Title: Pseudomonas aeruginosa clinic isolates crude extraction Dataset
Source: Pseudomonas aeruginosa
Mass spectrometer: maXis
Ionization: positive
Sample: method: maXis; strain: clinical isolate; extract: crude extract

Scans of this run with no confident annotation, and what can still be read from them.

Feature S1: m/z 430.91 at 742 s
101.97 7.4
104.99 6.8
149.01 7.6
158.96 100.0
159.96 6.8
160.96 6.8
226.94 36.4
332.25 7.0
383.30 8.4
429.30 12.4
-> Likely inorganic or metal-containing ion. This scan alone may not settle the call.

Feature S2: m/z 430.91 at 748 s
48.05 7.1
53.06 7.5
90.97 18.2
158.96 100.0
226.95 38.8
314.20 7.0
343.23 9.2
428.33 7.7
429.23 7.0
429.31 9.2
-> Likely inorganic or metal-containing ion. This scan alone may not settle the call.

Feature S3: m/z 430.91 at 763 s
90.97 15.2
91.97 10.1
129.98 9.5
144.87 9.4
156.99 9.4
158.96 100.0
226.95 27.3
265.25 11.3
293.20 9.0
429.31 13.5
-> Likely inorganic or metal-containing ion. This scan alone may not settle the call.

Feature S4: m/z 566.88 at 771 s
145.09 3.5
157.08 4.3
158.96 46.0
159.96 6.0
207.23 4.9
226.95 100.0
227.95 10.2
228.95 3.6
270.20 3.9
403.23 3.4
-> Likely inorganic or metal-containing ion.

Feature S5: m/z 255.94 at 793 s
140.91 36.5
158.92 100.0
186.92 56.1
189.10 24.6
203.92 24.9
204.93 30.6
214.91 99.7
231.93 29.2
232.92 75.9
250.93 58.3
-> Likely inorganic or metal-containing ion.

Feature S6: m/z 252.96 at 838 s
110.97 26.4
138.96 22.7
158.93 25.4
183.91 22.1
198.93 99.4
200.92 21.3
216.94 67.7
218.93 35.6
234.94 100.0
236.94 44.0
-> Likely inorganic or metal-containing ion.
